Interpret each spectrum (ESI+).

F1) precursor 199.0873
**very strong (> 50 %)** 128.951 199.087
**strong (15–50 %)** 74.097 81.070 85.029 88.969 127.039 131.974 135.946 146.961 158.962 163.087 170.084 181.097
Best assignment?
Ion formula probably C12H11N2O+. A better scan would help confirm this. Some main peaks are unassigned, so the spectrum may be mixed. Retention time: 0.2 min.

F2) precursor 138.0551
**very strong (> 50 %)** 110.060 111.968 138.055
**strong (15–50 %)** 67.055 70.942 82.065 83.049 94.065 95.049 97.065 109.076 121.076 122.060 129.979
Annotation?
Ion formula C7H8NO2+; adduct and structure open. Retention time: 0.1 min.

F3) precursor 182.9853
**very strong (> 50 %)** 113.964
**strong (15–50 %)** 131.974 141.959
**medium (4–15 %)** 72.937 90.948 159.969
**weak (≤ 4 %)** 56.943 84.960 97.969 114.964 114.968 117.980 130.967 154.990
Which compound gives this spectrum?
Likely inorganic or metal-containing ion. Retention time: 0.1 min.

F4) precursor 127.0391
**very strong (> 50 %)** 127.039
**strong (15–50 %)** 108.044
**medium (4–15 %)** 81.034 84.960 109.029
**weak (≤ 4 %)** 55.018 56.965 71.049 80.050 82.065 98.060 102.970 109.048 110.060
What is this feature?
Ion formula C6H7O3+; adduct and structure open. Retention time: 0.0 min.

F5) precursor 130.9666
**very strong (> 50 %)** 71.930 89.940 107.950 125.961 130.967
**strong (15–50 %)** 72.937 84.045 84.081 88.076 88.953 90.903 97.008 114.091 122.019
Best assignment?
Likely iron adduct ion: FeC2H5NO2+. Retention time: 0.1 min.

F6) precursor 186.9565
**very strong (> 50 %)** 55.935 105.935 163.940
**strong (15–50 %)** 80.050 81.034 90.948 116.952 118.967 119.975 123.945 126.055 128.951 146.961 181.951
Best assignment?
Likely inorganic or metal-containing ion. Retention time: 0.1 min.

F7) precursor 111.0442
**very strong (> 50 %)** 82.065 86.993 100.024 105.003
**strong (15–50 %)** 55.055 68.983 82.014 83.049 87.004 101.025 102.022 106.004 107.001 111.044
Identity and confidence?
C6H7O2+; most likely C6H6O2 as [M+H]+. No structure assigned. Retention time: 0.2 min.

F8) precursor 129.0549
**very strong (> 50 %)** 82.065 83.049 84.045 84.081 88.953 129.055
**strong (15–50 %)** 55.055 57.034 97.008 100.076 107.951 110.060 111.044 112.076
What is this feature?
Neutral losses: H2O to 111.044, CH2O2 to 83.049, C2H2O3 to 55.055. By mass alone: 111.044 C6H7O2+, 84.045 C4H6NO+, 83.049 C5H7O+, 57.034 C3H5O+. Formula: undetermined. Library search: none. Retention time: 0.1 min.

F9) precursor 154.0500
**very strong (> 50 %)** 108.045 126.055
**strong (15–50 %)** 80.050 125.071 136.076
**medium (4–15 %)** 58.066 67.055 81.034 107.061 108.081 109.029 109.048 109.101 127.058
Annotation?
C7H8NO3+; most likely C7H7NO3 as [M+H]+. No structure assigned. Retention time: 0.1 min.
Peak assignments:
- 67.055: C5H7+ loss of C2HNO3
- 80.050: C5H6N+ loss of C2H2O3
- 81.034: C5H5O+ loss of C2H3NO2
- 108.045: C6H6NO+ loss of CH2O2
- 109.029: C6H5O2+ loss of CH3NO
- 126.055: C6H8NO2+ loss of CO

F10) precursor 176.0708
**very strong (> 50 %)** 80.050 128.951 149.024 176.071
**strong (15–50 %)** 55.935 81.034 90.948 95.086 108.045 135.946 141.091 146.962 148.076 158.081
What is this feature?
Ion formula C10H10NO2+; adduct and structure open. A better scan would help confirm this. Retention time: 0.2 min.

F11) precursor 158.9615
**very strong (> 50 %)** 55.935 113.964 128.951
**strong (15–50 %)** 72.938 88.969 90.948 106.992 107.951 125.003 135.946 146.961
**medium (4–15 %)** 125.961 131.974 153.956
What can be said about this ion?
Likely inorganic or metal-containing ion. Retention time: 0.1 min.

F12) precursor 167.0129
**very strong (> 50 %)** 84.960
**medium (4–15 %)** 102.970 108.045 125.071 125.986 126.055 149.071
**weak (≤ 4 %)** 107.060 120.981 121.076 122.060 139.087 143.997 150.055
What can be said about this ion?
Likely calcium adduct ion: CaC5H7N2O2+. Retention time: 0.1 min.

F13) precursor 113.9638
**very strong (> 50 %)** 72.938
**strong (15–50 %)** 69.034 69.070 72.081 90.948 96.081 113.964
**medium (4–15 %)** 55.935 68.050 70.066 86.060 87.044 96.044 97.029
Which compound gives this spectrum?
Likely iron adduct ion: FeC2H4NO+. A better scan would help confirm this. Retention time: 0.1 min.

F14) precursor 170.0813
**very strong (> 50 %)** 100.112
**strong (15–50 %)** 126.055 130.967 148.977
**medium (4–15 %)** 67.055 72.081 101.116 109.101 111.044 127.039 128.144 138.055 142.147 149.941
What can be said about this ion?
Ion formula probably C8H12NO3+. A better scan would help confirm this. Some main peaks are unassigned, so the spectrum may be mixed. Retention time: 0.1 min.

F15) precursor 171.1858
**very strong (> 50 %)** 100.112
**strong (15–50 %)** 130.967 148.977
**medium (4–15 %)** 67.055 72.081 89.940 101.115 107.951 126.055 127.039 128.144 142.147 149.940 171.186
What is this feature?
C10H23N2+; most likely C10H22N2 as [M+H]+. No structure assigned. A better scan would help confirm this. Retention time: 0.1 min.
Peak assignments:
- 67.055: C5H7+
- 72.081: C4H10N+ loss of C6H13N
- 100.112: C6H14N+ loss of C4H9N
- 128.144: C8H18N+ loss of C2H5N
- 171.186: C10H23N2+ precursor

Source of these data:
Species: Homo sapiens
Mass spectrometer: Q Exactive
Study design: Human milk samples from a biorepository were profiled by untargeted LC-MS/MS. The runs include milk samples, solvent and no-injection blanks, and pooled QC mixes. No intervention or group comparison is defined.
Sample: material: human milk
